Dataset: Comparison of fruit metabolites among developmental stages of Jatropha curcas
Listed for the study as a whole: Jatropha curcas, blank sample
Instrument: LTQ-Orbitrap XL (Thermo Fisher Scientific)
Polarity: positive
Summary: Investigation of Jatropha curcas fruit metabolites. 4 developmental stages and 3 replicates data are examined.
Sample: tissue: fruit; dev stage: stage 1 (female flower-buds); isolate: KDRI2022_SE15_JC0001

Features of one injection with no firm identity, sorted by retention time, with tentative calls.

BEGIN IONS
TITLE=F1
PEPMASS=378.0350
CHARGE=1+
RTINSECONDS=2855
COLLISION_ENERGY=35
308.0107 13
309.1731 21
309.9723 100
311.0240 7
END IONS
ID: Reads as inorganic or metal-containing ion. This scan alone may not settle the call. (p = 0.78)

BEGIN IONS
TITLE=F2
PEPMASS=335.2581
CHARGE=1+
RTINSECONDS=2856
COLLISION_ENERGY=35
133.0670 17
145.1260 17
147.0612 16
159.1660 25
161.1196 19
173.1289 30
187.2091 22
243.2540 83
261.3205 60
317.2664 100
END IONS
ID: Tentative composition C21H35O3+. This scan alone may not settle the call. Some main peaks are unassigned, so the spectrum may be mixed.

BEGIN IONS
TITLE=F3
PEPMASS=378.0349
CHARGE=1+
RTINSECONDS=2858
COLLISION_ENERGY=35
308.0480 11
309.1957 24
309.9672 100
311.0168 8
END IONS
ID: Reads as inorganic or metal-containing ion. This scan alone may not settle the call. (p = 0.78)

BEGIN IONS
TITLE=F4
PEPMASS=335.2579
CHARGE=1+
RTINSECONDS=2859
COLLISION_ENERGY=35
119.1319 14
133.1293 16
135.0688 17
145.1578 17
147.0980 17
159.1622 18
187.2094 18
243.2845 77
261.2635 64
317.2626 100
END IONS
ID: Tentative composition C21H35O3+. This scan alone may not settle the call. Some main peaks are unassigned, so the spectrum may be mixed.

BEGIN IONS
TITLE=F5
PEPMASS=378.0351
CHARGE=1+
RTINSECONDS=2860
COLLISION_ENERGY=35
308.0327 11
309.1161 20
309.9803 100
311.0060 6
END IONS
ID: Reads as inorganic or metal-containing ion. This scan alone may not settle the call. (p = 0.78)

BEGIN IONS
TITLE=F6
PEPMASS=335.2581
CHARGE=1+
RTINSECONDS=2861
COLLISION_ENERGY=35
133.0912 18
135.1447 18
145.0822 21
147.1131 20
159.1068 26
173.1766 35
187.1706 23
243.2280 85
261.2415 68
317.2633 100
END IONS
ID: Tentative composition C21H35O3+. This scan alone may not settle the call. Some main peaks are unassigned, so the spectrum may be mixed.

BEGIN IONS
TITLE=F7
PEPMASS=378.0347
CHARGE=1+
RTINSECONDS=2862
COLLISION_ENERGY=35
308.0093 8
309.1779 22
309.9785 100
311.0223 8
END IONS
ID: Reads as inorganic or metal-containing ion. This scan alone may not settle the call. (p = 0.78)

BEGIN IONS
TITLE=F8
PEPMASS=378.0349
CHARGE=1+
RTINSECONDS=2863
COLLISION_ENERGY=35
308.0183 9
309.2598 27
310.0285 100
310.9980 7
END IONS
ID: Reads as inorganic or metal-containing ion. This scan alone may not settle the call. (p = 0.78)

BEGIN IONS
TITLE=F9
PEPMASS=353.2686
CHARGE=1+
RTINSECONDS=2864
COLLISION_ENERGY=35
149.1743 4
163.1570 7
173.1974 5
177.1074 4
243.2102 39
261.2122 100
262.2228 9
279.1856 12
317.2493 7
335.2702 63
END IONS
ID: Tentative composition C21H37O4+. This ion alone may not settle the call. Some main peaks are unassigned, so the spectrum may be mixed.

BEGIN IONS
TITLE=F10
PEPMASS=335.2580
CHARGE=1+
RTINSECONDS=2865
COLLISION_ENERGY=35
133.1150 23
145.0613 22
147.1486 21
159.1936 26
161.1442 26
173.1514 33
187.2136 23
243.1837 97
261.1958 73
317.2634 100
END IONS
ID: Tentative composition C21H35O3+. This scan alone may not settle the call. Some main peaks are unassigned, so the spectrum may be mixed.

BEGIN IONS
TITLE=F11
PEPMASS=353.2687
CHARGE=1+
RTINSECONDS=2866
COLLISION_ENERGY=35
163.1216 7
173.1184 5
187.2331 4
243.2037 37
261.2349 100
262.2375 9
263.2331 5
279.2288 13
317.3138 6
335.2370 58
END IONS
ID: Tentative composition C21H37O4+. This ion alone may not settle the call. Some main peaks are unassigned, so the spectrum may be mixed.

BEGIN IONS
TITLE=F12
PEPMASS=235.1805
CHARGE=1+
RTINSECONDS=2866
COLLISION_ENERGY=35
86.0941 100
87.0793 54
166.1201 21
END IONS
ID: Tentative composition C14H23N2O+. Some main peaks are unassigned, so the spectrum may be mixed.

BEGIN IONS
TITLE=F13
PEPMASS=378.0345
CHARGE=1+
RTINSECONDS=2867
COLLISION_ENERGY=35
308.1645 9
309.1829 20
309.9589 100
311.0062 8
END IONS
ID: Reads as inorganic or metal-containing ion. This scan alone may not settle the call. (p = 0.78)

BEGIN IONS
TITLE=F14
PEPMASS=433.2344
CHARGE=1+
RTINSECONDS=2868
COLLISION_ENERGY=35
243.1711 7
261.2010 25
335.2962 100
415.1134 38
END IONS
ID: Tentative composition C21H38O7P+. This scan alone may not settle the call. Some main peaks are unassigned, so the spectrum may be mixed.

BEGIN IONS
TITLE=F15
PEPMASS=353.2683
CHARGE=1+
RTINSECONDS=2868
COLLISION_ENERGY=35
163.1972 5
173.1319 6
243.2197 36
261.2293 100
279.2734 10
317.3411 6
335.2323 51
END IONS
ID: Tentative composition C21H37O4+. This ion alone may not settle the call. Some main peaks are unassigned, so the spectrum may be mixed.

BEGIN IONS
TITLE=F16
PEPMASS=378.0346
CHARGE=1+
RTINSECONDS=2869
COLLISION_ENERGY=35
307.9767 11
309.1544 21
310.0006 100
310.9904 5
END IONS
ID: Reads as inorganic or metal-containing ion. This scan alone may not settle the call. (p = 0.78)

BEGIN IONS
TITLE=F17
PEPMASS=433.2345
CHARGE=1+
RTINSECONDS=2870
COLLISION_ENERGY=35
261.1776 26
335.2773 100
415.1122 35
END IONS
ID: Tentative composition C21H38O7P+. This scan alone may not settle the call. Some main peaks are unassigned, so the spectrum may be mixed.

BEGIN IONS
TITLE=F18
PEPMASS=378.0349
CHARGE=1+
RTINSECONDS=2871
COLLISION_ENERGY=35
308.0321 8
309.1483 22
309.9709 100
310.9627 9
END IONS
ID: Reads as inorganic or metal-containing ion. This scan alone may not settle the call. (p = 0.78)

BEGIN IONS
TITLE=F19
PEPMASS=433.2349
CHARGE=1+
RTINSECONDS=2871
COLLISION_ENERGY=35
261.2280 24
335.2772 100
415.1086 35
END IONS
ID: Tentative composition C21H38O7P+. This scan alone may not settle the call. Some main peaks are unassigned, so the spectrum may be mixed.

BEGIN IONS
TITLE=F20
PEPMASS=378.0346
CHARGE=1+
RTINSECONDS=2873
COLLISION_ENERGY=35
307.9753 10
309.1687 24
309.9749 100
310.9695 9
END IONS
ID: Reads as inorganic or metal-containing ion. (p = 0.80)

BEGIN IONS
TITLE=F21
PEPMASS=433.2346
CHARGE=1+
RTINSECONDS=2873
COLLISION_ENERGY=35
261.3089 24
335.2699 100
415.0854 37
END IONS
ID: Tentative composition C21H38O7P+. This scan alone may not settle the call. Some main peaks are unassigned, so the spectrum may be mixed.

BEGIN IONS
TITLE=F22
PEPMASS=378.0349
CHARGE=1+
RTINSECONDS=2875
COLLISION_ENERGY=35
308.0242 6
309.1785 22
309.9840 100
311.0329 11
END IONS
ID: Reads as inorganic or metal-containing ion. This scan alone may not settle the call. (p = 0.78)

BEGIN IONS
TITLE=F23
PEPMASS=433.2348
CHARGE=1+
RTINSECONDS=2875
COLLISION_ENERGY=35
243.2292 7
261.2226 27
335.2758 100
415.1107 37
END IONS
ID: Tentative composition C21H38O7P+. This scan alone may not settle the call. Some main peaks are unassigned, so the spectrum may be mixed.

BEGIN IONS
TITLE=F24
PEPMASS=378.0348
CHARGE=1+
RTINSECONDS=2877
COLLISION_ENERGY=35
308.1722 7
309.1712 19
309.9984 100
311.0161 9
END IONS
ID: Reads as inorganic or metal-containing ion. This scan alone may not settle the call. (p = 0.78)

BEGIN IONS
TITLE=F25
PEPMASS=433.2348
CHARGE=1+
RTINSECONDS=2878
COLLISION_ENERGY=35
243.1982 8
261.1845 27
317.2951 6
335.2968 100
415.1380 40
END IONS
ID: Tentative composition C21H38O7P+. This scan alone may not settle the call. Some main peaks are unassigned, so the spectrum may be mixed.

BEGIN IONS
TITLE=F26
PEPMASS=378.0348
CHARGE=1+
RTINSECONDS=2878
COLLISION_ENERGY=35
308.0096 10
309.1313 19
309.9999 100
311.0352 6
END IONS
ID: Reads as inorganic or metal-containing ion. This scan alone may not settle the call. (p = 0.78)

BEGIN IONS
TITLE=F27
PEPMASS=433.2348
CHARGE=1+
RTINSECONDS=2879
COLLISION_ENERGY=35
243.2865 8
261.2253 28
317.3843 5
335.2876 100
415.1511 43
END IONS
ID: Tentative composition C21H38O7P+. This scan alone may not settle the call. Some main peaks are unassigned, so the spectrum may be mixed.

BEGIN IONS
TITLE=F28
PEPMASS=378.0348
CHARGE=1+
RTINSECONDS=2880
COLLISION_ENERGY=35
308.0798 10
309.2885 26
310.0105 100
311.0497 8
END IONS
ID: Reads as inorganic or metal-containing ion. This scan alone may not settle the call. (p = 0.78)

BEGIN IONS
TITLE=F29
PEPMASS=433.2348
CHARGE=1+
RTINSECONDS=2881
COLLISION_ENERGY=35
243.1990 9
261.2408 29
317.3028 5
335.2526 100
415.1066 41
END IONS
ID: Tentative composition C21H38O7P+. This scan alone may not settle the call. Some main peaks are unassigned, so the spectrum may be mixed.

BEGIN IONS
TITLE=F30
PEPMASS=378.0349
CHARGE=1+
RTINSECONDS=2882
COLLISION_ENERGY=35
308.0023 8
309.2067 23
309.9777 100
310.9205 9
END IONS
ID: Reads as inorganic or metal-containing ion. This scan alone may not settle the call. (p = 0.78)

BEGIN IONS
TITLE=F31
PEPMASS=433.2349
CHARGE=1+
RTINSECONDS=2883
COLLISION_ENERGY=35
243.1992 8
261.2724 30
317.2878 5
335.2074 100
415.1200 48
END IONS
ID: Tentative composition C21H38O7P+. This scan alone may not settle the call.

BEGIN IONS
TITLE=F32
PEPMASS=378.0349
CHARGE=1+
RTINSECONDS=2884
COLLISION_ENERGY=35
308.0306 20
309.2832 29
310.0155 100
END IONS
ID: Reads as inorganic or metal-containing ion. This scan alone may not settle the call. (p = 0.78)

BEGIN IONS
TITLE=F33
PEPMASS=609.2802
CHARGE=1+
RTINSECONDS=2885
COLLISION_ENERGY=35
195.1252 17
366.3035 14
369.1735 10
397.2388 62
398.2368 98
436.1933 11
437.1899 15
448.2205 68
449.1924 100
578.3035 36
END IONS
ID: [M+H]+ of C33H40N2O9; best candidate, uncertain: Reserpine, COC(=O)C1C2CC3c4[nH]c5cc(OC)ccc5c4CCN3CC2CC(OC(=O)c2cc(OC)c(OC)c(OC)c2)C1OC. This scan alone may not settle the call. (p = 0.58).
Ranked candidates for C33H40N2O9 [M+H]+: Reserpine, COC(=O)C1C2CC3c4[nH]c5cc(OC)ccc5c4CCN3CC2CC(OC(=O)c2cc(OC)c(OC)c(OC)c2)C1OC 0.58; Methoserpidine, COC(=O)C1C2CC3c4[nH]c5ccc(OC)cc5c4CCN3CC2CC(OC(=O)c2cc(OC)c(OC)c(OC)c2)C1OC 0.11; other 0.31
Assigned peaks: 437.1899 = C21H29N2O8+; 436.1933 = C22H30NO8+; 397.2388 = C25H33O4+

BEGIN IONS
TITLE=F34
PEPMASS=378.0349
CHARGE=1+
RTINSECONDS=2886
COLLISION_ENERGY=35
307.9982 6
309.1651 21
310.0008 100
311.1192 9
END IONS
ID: Reads as inorganic or metal-containing ion. This scan alone may not settle the call. (p = 0.78)
